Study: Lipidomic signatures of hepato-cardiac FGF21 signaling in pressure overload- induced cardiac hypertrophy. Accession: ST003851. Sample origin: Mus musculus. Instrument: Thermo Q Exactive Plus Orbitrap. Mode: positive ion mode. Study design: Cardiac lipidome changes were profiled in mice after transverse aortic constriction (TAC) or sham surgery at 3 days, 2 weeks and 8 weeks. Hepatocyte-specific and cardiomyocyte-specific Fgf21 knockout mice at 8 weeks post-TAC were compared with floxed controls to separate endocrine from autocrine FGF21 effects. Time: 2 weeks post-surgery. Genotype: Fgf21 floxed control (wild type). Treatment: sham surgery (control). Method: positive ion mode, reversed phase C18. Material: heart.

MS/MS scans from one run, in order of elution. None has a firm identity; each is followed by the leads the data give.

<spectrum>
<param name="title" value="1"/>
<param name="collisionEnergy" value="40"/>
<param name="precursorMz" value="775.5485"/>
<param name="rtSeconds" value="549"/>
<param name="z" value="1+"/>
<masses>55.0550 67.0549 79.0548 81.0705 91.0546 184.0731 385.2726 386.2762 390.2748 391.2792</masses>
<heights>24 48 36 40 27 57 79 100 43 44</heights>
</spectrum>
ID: Ion formula probably C45H77NO7P+. The selected precursor is its M+1 isotope peak.

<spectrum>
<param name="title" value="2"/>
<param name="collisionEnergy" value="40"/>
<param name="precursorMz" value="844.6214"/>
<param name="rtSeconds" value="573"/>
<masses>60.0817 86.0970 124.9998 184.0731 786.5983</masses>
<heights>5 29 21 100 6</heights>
<ann>"C3H10N+" "C5H12N+" "C2H6O4P+" "C5H15NO4P+" ""</ann>
</spectrum>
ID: Tentatively the lipid PC 42:6 (C50H88NO8P, [M+H-H2O]+). Another ion of the same compound would help confirm this. The spectrum may be mixed.

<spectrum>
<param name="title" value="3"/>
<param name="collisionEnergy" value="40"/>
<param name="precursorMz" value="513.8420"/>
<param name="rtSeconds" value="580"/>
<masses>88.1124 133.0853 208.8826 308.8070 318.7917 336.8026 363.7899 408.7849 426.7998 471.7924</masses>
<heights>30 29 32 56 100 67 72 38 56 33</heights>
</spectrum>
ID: Likely inorganic or metal-containing ion.

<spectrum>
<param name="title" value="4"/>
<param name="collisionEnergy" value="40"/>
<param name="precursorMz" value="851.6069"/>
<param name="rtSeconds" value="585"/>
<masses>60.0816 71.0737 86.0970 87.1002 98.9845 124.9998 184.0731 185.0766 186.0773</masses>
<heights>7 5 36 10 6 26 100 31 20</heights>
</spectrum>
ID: Fragments with one fitting formula: 86.0970 C5H12N+, 60.0816 C3H10N+. The spectrum may be mixed.

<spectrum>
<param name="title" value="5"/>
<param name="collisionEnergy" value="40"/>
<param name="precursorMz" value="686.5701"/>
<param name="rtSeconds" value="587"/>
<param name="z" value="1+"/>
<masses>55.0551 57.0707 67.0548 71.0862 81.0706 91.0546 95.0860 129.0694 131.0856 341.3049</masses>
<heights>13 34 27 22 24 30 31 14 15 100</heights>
<ann>"C4H7+" "C4H9+" "C5H7+" "C5H11+" "C6H9+" "C7H7+" "C7H11+" "C10H9+" "C10H11+" "C21H41O3+"</ann>
</spectrum>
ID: Ion formula probably C43H76NO5+.

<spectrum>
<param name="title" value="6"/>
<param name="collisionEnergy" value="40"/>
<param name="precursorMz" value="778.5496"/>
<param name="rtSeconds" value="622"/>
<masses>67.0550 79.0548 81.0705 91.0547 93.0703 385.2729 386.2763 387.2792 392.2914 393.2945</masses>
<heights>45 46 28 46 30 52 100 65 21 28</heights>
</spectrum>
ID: Fragments with one fitting formula: 93.0703 C7H9+, 91.0547 C7H7+, 81.0705 C6H9+, 79.0548 C6H7+, 67.0550 C5H7+. Often a marker: 91.0547 (benzyl or tropylium); isomers are possible. The spectrum may be mixed.

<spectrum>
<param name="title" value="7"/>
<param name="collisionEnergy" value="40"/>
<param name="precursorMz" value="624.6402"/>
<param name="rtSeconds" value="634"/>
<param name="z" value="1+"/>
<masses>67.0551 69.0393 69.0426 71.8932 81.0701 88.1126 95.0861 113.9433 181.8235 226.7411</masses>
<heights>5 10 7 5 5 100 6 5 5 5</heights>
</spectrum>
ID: Candidate ion formulas, none certain: C44H82N+ (score 0.21, explains 54%). Fragments with one fitting formula: 95.0861 C7H11+, 88.1126 C5H14N+, 67.0551 C5H7+.

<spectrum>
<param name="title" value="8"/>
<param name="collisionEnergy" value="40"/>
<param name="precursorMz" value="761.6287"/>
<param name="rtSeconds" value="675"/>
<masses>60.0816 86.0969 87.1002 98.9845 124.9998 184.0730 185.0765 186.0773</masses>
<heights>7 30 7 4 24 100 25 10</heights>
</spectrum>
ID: Fragments with one fitting formula: 86.0969 C5H12N+, 60.0816 C3H10N+. The spectrum may be mixed.

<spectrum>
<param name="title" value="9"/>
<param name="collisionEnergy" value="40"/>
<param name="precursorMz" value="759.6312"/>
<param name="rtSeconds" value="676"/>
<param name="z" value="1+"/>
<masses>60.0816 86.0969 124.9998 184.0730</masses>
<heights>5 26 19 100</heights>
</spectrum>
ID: Fragments with one fitting formula: 86.0969 C5H12N+, 60.0816 C3H10N+.

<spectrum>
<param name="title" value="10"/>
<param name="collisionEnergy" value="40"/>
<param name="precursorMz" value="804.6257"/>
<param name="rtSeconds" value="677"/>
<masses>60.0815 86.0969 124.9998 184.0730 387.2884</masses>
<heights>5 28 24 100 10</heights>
<ann>"C3H10N+" "C5H12N+" "C2H6O4P+" "C5H15NO4P+" "C25H39O3+"</ann>
</spectrum>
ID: Tentatively the lipid PC O-40:5 (C48H88NO7P, [M+H-H2O]+). Another ion of the same compound would help confirm this.

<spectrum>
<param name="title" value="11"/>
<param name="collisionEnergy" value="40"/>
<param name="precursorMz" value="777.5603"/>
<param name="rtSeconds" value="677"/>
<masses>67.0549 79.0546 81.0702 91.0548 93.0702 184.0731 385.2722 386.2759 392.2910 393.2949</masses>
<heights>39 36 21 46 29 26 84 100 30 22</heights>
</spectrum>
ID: Ion formula probably C45H79NO7P+. Class: Glycerophospholipids. The selected precursor is its M+1 isotope peak.

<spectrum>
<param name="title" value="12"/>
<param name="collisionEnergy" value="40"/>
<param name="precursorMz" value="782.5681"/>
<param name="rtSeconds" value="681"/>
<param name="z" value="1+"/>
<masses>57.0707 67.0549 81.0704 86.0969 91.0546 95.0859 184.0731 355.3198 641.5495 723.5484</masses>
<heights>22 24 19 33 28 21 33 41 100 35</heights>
<ann>"C4H9+" "C5H7+" "C6H9+" "C5H12N+" "C7H7+" "C7H11+" "C5H15NO4P+" "C22H43O3+" "C42H73O4+" ""</ann>
</spectrum>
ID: Ion formula probably C44H81NO8P+. Class: Glycerophospholipids.

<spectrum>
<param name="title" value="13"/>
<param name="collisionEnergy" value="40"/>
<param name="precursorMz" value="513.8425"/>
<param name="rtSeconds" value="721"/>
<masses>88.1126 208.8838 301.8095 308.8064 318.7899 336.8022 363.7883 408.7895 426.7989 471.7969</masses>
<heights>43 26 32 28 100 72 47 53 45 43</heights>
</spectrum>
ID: Likely inorganic or metal-containing ion.

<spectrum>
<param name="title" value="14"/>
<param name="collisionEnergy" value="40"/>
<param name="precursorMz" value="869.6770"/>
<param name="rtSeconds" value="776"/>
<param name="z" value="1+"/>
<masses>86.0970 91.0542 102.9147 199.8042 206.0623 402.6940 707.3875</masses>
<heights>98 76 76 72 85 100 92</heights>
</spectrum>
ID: Ion formula probably C56H89N2O5+. Another ion of the same compound would help confirm this. Much of the strong signal is not assigned to this ion.

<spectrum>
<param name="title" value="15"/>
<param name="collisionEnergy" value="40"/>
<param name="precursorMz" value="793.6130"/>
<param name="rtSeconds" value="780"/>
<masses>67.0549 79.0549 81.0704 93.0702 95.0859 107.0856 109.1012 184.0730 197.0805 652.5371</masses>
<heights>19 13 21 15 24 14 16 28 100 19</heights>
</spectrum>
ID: Fragments with one fitting formula: 109.1012 C8H13+, 107.0856 C8H11+, 95.0859 C7H11+, 93.0702 C7H9+, 81.0704 C6H9+, 79.0549 C6H7+, 67.0549 C5H7+.

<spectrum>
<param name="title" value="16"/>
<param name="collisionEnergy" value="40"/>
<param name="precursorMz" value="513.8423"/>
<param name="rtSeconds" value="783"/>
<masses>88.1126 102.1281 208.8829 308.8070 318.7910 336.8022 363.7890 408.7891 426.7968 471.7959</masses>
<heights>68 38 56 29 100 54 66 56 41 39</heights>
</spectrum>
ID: Likely inorganic or metal-containing ion.

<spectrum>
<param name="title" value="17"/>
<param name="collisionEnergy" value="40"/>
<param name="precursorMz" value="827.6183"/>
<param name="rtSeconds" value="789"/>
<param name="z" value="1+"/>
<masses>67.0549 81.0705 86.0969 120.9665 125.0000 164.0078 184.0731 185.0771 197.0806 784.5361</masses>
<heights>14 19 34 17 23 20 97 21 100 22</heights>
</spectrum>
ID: Fragments with one fitting formula: 86.0969 C5H12N+, 81.0705 C6H9+, 67.0549 C5H7+.

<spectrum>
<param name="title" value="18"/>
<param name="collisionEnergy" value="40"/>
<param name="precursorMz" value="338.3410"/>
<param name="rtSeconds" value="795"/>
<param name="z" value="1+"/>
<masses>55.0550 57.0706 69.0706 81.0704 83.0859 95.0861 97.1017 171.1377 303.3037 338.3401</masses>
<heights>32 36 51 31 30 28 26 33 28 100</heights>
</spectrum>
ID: Fragments with one fitting formula: 97.1017 C7H13+, 95.0861 C7H11+, 83.0859 C6H11+, 81.0704 C6H9+, 69.0706 C5H9+, 57.0706 C4H9+, 55.0550 C4H7+.

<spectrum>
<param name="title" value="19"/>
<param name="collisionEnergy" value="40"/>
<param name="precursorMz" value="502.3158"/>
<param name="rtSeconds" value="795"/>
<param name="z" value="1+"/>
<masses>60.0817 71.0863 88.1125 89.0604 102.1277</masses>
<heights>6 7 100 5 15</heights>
<ann>"" "C5H11+" "" "" ""</ann>
</spectrum>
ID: Ion formula probably C29H44NO6+. This spectrum alone may not be enough to confirm it.

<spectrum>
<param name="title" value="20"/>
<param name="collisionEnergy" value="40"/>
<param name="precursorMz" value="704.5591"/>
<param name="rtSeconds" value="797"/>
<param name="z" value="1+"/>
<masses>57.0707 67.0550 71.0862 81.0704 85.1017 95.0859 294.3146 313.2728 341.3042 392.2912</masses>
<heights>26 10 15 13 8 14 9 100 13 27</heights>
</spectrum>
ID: The ion is C39H79NO7P+.

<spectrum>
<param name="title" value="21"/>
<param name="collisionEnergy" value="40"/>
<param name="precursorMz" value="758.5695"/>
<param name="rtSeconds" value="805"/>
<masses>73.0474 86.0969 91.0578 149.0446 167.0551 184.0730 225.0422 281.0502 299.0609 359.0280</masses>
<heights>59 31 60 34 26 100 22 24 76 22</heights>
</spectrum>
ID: Fragments with one fitting formula: 86.0969 C5H12N+. The spectrum may be mixed.

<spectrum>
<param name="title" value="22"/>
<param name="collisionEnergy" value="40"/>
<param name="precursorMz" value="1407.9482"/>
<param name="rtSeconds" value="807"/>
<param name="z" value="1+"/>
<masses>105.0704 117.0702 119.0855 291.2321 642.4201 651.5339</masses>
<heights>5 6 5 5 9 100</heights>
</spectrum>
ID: Fragments with one fitting formula: 117.0702 C9H9+, 105.0704 C8H9+.

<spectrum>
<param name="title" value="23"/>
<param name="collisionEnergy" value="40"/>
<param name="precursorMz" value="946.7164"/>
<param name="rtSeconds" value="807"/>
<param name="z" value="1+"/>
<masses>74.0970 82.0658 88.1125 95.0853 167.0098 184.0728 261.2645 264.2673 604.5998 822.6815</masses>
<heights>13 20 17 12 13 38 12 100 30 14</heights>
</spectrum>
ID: Fragments with one fitting formula: 95.0853 C7H11+, 88.1125 C5H14N+, 82.0658 C5H8N+, 74.0970 C4H12N+.

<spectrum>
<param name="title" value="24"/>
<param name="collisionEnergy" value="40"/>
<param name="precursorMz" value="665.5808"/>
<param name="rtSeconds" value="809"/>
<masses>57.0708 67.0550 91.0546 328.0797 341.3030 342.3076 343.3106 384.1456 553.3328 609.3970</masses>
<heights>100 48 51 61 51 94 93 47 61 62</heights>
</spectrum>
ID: Fragments with one fitting formula: 91.0546 C7H7+, 67.0550 C5H7+, 57.0708 C4H9+. Often a marker: 91.0546 (benzyl or tropylium); isomers are possible.

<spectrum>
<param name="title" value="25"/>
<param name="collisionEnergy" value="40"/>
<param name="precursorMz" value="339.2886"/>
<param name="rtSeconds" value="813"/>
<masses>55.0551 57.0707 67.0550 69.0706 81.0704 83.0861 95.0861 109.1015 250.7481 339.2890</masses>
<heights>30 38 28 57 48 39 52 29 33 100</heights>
<ann>"C4H7+" "C4H9+" "C5H7+" "C5H9+" "C6H9+" "C6H11+" "C7H11+" "C8H13+" "" "C21H39O3+ (precursor)"</ann>
</spectrum>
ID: Likely formula C21H40O4 ([M+H-H2O]+, ion C21H39O3+). Class: Glycerolipids. A better scan would help confirm this.

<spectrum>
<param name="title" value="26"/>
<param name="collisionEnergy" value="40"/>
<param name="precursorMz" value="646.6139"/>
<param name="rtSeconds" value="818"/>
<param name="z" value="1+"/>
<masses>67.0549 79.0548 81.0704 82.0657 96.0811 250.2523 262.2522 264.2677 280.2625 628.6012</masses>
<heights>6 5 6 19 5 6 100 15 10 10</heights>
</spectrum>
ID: The ion is C42H80NO3+.

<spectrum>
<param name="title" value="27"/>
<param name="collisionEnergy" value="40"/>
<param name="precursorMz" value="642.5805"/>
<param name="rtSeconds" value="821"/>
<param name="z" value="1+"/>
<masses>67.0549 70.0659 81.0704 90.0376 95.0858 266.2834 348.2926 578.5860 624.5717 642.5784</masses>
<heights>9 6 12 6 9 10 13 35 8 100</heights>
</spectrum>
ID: Losses from the precursor: H2O to 624.5717. Fragments with one fitting formula: 95.0858 C7H11+, 81.0704 C6H9+, 70.0659 C4H8N+, 67.0549 C5H7+. Often a marker: 70.0659 (proline immonium); isomers are possible.

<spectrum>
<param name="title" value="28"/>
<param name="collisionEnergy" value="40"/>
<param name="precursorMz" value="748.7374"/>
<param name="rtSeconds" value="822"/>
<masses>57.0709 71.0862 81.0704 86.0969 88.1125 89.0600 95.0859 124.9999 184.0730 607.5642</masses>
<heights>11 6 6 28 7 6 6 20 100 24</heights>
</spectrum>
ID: Fragments with one fitting formula: 95.0859 C7H11+, 89.0600 C4H9O2+, 88.1125 C5H14N+, 86.0969 C5H12N+, 81.0704 C6H9+, 71.0862 C5H11+, 57.0709 C4H9+. The spectrum may be mixed.

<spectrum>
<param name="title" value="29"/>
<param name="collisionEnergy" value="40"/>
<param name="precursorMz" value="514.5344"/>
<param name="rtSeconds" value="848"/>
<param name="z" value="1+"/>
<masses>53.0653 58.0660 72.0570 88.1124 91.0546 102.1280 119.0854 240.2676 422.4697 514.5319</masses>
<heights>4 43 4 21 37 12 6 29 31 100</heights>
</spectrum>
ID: Fragments with one fitting formula: 119.0854 C9H11+, 102.1280 C6H16N+, 91.0546 C7H7+, 88.1124 C5H14N+, 58.0660 C3H8N+. Often a marker: 91.0546 (benzyl or tropylium); isomers are possible.

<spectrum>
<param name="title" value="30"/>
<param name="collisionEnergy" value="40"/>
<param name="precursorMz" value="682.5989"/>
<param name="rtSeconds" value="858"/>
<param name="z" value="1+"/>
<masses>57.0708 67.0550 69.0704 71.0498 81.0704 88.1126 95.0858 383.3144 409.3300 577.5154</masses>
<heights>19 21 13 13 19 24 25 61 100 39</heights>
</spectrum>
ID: The ion is C41H80NO6+.

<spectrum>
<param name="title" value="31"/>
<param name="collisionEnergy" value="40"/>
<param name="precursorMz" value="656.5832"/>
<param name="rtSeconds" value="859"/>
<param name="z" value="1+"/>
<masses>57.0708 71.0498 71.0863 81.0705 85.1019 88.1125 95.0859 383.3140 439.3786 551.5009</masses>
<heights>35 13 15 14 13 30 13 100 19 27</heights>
<ann>"C4H9+" "C4H7O+" "C5H11+" "C6H9+" "C6H13+" "" "C7H11+" "" "C27H51O4+" ""</ann>
</spectrum>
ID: The ion is C39H78NO6+. Class: Glycerolipids.

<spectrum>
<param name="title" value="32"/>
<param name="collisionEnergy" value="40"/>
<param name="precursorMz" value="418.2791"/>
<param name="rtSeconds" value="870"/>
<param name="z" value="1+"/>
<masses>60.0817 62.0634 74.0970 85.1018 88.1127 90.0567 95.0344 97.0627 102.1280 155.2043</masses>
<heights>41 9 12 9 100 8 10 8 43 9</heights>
<ann>"C3H10N+" "" "C4H12N+" "C6H13+" "C5H14N+" "" "C2H7O4+" "" "C6H16N+" ""</ann>
</spectrum>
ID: Ion formula probably C21H40NO7+.

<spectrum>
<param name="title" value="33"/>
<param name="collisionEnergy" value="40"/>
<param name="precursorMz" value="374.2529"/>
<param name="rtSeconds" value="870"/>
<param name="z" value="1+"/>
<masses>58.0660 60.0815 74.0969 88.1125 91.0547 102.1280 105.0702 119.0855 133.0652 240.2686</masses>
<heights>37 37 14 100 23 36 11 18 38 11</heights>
<ann>"C3H8N+" "C3H10N+" "C4H12N+" "C5H14N+" "C7H7+" "C6H16N+" "C8H9+" "C9H11+" "C9H9O+" "C16H34N+"</ann>
</spectrum>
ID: Ion formula probably C19H36NO6+. The spectrum may be mixed.

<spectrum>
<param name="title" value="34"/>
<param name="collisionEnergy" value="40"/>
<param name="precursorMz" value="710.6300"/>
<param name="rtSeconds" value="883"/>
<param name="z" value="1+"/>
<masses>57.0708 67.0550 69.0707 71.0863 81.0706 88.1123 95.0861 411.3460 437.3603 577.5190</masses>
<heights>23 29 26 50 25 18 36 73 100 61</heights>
<ann>"C4H9+" "C5H7+" "C5H9+" "C5H11+" "C6H9+" "" "C7H11+" "C25H47O4+" "" "C37H69O4+"</ann>
</spectrum>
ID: The ion is C43H84NO6+. Class: Glycerolipids. The spectrum may be mixed.
